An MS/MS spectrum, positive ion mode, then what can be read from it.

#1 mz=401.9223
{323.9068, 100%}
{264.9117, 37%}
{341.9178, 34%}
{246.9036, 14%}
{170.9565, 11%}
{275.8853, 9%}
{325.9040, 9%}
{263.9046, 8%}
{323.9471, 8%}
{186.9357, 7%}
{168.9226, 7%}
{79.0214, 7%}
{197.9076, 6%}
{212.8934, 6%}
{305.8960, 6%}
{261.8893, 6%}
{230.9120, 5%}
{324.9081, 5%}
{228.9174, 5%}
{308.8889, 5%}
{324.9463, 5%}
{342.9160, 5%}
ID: Reads as inorganic or metal-containing ion. Retention 37 s.

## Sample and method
Mass spectrometer: ESI-qQTOF Impact II
Run type: blank
Method: positive mode UPLC-MS/MS
Project: Streptomyces sp. BRA-346 ChemicalElicitation
Tags: Marine Bacteria, Chemical Elicitation, Epoxyketone peptides, Proteasome inhibitors, Metabolomics, NP3_MS_Workflow
MassIVE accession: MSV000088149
